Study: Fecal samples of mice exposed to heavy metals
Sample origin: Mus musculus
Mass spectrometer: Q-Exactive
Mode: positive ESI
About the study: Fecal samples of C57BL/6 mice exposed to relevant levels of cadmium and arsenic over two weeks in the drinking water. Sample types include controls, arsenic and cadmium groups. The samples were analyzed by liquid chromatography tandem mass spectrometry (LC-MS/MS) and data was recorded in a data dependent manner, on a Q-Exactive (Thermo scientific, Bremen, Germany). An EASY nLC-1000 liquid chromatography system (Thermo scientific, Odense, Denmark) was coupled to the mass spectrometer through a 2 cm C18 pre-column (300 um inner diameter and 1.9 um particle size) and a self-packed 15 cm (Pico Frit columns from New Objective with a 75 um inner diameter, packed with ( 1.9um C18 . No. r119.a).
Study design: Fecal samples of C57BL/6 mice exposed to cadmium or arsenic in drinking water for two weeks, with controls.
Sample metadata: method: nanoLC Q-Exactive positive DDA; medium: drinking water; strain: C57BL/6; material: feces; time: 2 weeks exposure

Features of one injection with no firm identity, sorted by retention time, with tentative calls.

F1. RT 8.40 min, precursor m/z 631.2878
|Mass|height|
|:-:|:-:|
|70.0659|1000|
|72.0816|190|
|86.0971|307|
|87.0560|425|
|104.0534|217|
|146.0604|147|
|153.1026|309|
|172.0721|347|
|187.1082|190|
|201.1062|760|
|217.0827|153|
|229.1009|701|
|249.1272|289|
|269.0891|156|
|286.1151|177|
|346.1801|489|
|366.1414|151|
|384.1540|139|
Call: Fragments with one fitting formula: 172.0721 C6H10N3O3+, 87.0560 C3H7N2O+, 86.0971 C5H12N+, 72.0816 C4H10N+, 70.0659 C4H8N+. Possible markers: 86.0971 (leucine or isoleucine immonium), 70.0659 (proline immonium).

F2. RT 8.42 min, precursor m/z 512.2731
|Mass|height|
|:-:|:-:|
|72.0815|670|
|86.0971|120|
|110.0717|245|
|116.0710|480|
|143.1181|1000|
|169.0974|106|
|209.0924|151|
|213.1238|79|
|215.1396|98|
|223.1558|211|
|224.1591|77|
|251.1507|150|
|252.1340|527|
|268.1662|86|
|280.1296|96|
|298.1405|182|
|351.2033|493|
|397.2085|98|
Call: Fragments with one fitting formula: 116.0710 C5H10NO2+, 110.0717 C5H8N3+, 86.0971 C5H12N+, 72.0815 C4H10N+. Possible markers: 110.0717 (histidine immonium).

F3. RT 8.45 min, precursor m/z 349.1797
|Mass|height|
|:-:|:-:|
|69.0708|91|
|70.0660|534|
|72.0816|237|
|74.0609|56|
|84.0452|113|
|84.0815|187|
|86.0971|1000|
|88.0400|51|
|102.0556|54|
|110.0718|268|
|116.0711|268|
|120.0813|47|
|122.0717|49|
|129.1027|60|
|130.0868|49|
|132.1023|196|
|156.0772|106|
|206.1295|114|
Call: Fragments with one fitting formula: 116.0711 C5H10NO2+, 110.0718 C5H8N3+, 102.0556 C4H8NO2+, 88.0400 C3H6NO2+, 86.0971 C5H12N+, 84.0815 C5H10N+, 84.0452 C4H6NO+, 74.0609 C3H8NO+, 72.0816 C4H10N+, 70.0660 C4H8N+, 69.0708 C5H9+. Possible markers: 110.0718 (histidine immonium), 86.0971 (leucine or isoleucine immonium), 84.0815 (lysine or pipecolate immonium).

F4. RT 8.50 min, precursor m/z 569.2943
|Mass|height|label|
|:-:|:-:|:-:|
|70.0659|375|C4H8N+|
|72.0815|106|C4H10N+|
|86.0970|57|C5H12N+|
|110.0717|54|C5H8N3+|
|115.0870|106|C5H11N2O+|
|116.0709|136|C5H10NO2+|
|141.1023|191|C7H13N2O+|
|159.0767|58|C6H11N2O3+|
|169.0973|1000|C8H13N2O2+|
|186.1240|105|C8H16N3O2+|
|187.0717|98|C7H11N2O4+|
|215.1393|90|C10H19N2O3+|
|240.1709|103|C12H22N3O2+|
|268.1659|331|C13H22N3O3+|
|284.1246|122|C12H18N3O5+|
|327.1666|53||
|355.1615|136|C15H23N4O6+|
|426.2359|49|C19H32N5O6+|
Call: Tentative composition C25H41N6O9+. Another ion of the same compound would help confirm this.

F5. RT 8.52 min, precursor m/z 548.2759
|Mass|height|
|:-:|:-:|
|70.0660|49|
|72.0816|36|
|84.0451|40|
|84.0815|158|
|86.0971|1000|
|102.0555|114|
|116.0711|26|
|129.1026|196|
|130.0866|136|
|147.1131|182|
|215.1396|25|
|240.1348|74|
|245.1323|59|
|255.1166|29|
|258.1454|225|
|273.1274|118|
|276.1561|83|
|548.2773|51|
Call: Fragments with one fitting formula: 147.1131 C6H15N2O2+, 102.0555 C4H8NO2+, 86.0971 C5H12N+, 84.0815 C5H10N+. Possible markers: 86.0971 (leucine or isoleucine immonium), 84.0815 (lysine or pipecolate immonium). Tentative formulas, best first: C31H38N3O6+ (score 0.29, explains 91%).

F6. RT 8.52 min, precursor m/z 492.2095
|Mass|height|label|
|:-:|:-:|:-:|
|70.0659|534|C4H8N+|
|72.0816|264|C4H10N+|
|74.0608|252|C3H8NO+|
|84.0451|262|C4H6NO+|
|86.0971|698|C5H12N+|
|102.0555|213|C4H8NO2+|
|116.0710|264|C5H10NO2+|
|129.0662|591|C5H9N2O2+|
|130.0653|258|C9H8N+|
|132.0810|737|C9H10N+|
|187.0869|760|C11H11N2O+|
|213.0874|299|C9H13N2O4+|
|216.1136|532|C12H14N3O+|
|231.0978|570|C9H15N2O5+|
|244.1087|521|C13H14N3O2+|
|260.1397|1000|C14H18N3O2+|
|288.1347|334|C15H18N3O3+|
|338.2010|337|C21H26N2O2+•|
Call: Likely formula C22H29N5O8 ([M+H]+, ion C22H30N5O8+). This scan alone may not settle the call.
Chance of each structure for C22H29N5O8 [M+H]+: 0.12 NC(=O)CC(N)C(=O)NC(Cc1ccccc1)C(=O)NC(CC(=O)O)C(=O)N1CCCC1C(=O)O (in silico) | 0.88 other

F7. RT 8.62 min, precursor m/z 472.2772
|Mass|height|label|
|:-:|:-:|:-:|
|70.0659|826|C4H8N+|
|72.0816|361|C4H10N+|
|84.0815|127|C5H10N+|
|86.0971|891|C5H12N+|
|116.0710|657|C5H10NO2+|
|129.1026|147|C6H13N2O+|
|143.1182|243|C7H15N2O+|
|159.1130|204|C7H15N2O2+|
|171.1131|124|C8H15N2O2+|
|187.1080|842|C8H15N2O3+|
|199.1081|112|C9H15N2O3+|
|201.1238|208|C9H17N2O3+|
|203.1030|124|C8H15N2O4+|
|213.1237|104|C10H17N2O3+|
|227.1028|301|C10H15N2O4+|
|229.1187|106|C10H17N2O4+|
|244.0932|281|C9H14N3O5+|
|258.1452|1000|C11H20N3O4+|
Call: Likely formula C21H37N5O7 ([M+H]+, ion C21H38N5O7+).
Chance of each structure for C21H37N5O7 [M+H]+: 0.08 CC(NC(=O)C(NC(=O)C(N)CO)C(C)C)C(=O)NC(C(=O)N1CCCC1C(=O)O)C(C)C | 0.03 CC(NC(=O)C(NC(=O)C(NC(=O)C(N)CO)C(C)C)C(C)C)C(=O)N1CCCC1C(=O)O (in silico) | 0.03 CC(NC(=O)C(N)CCCCNCC(=O)O)C(=O)NC(C(=O)N1CCCC1C(=O)O)C(C)C (in silico) | 0.86 other

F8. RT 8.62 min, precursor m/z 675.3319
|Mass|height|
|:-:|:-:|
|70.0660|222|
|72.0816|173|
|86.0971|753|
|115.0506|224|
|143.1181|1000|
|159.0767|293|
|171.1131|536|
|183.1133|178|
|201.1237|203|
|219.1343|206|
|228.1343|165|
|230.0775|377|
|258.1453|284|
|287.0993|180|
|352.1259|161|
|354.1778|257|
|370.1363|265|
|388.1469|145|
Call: Fragments with one fitting formula: 159.0767 C6H11N2O3+, 115.0506 C4H7N2O2+, 86.0971 C5H12N+, 72.0816 C4H10N+, 70.0660 C4H8N+. Possible markers: 86.0971 (leucine or isoleucine immonium), 70.0660 (proline immonium).

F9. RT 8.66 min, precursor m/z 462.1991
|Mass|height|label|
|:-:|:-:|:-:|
|70.0660|618|C4H8N+|
|72.0816|674|C4H10N+|
|84.0451|303|C4H6NO+|
|84.0815|286|C5H10N+|
|85.0404|227|C3H5N2O+|
|86.0971|984|C5H12N+|
|90.0556|310|C3H8NO2+|
|102.0556|258|C4H8NO2+|
|110.0718|198|C5H8N3+|
|116.0711|320|C5H10NO2+|
|130.0657|220|C9H8N+|
|132.0812|649|C9H10N+|
|187.0872|534|C11H11N2O+|
|201.0875|1000|C8H13N2O4+|
|203.1032|355|C8H15N2O4+|
|216.1138|851|C12H14N3O+|
|231.0981|429|C9H15N2O5+|
|244.1087|544|C13H14N3O2+|
Call: Tentative composition C21H28N5O7+.

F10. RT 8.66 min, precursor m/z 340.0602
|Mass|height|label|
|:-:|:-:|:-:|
|70.0660|200|C4H8N+|
|72.0816|94||
|84.0815|128|C5H10N+|
|85.0292|44|C4H5O2+|
|86.0971|164||
|110.0718|54|C5H8N3+|
|116.0711|142|C5H10NO2+|
|120.0813|49|C8H10N+|
|130.0866|44||
|178.0728|180||
|224.0782|440||
|237.0334|40|C10H9N2O3S+|
|248.0495|58|C11H10N3O2S+|
|277.0284|128|C12H9N2O4S+|
|294.0548|1000|C12H12N3O4S+|
|322.1404|111||
|323.0345|75|C13H11N2O6S+|
|323.1438|55||
Call: Tentative composition C13H14N3O6S+.

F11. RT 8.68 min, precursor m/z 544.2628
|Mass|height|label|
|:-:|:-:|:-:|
|70.0659|934|C4H8N+|
|72.0816|293|C4H10N+|
|84.0451|175|C4H6NO+|
|86.0971|1000|C5H12N+|
|102.0555|511|C4H8NO2+|
|116.0710|596|C5H10NO2+|
|156.0770|152|C6H10N3O2+|
|185.0925|319|C8H13N2O3+|
|187.0719|281|C7H11N2O4+|
|187.1081|258|C8H15N2O3+|
|197.1290|199|C10H17N2O2+|
|213.0875|431|C9H13N2O4+|
|215.1395|456|C10H19N2O3+|
|217.0824|198|C8H13N2O5+|
|227.1030|159|C10H15N2O4+|
|245.0773|627|C9H13N2O6+|
|316.1147|170|C12H18N3O7+|
|342.1304|323|C14H20N3O7+|
Call: Tentative composition C23H38N5O10+.

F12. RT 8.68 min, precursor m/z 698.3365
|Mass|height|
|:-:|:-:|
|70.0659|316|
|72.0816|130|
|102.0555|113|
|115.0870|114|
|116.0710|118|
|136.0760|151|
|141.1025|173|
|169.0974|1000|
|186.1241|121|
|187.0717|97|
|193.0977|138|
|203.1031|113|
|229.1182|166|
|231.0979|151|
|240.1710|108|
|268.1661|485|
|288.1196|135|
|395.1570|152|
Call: Fragments with one fitting formula: 116.0710 C5H10NO2+, 115.0870 C5H11N2O+, 102.0555 C4H8NO2+, 72.0816 C4H10N+, 70.0659 C4H8N+. Possible markers: 70.0659 (proline immonium).

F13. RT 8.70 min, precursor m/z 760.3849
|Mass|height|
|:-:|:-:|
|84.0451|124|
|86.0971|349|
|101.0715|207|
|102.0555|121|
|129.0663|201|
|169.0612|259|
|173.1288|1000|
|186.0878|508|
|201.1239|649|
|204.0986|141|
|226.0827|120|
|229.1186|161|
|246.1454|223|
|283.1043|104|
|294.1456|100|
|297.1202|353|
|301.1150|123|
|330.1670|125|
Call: Fragments with one fitting formula: 169.0612 C7H9N2O3+, 129.0663 C5H9N2O2+, 102.0555 C4H8NO2+, 101.0715 C4H9N2O+, 86.0971 C5H12N+, 84.0451 C4H6NO+. Possible markers: 86.0971 (leucine or isoleucine immonium).

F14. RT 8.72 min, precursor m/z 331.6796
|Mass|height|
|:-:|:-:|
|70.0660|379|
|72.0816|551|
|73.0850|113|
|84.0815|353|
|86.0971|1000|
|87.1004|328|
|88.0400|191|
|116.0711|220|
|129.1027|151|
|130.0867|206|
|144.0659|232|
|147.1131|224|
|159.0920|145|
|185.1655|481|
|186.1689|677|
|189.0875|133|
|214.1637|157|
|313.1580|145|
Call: Fragments with one fitting formula: 116.0711 C5H10NO2+, 88.0400 C3H6NO2+, 86.0971 C5H12N+, 84.0815 C5H10N+, 72.0816 C4H10N+, 70.0660 C4H8N+. Possible markers: 86.0971 (leucine or isoleucine immonium), 84.0815 (lysine or pipecolate immonium), 70.0660 (proline immonium).

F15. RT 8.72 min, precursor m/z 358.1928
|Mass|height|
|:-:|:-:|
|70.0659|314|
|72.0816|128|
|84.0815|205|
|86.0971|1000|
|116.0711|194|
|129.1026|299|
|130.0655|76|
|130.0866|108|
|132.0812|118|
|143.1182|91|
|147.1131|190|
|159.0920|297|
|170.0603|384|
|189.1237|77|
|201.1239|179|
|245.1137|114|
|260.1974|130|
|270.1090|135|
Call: Fragments with one fitting formula: 159.0920 C10H11N2+, 147.1131 C6H15N2O2+, 132.0812 C9H10N+, 130.0655 C9H8N+, 116.0711 C5H10NO2+, 86.0971 C5H12N+, 84.0815 C5H10N+, 72.0816 C4H10N+, 70.0659 C4H8N+. Possible markers: 159.0920 (tryptophan immonium), 86.0971 (leucine or isoleucine immonium), 84.0815 (lysine or pipecolate immonium).
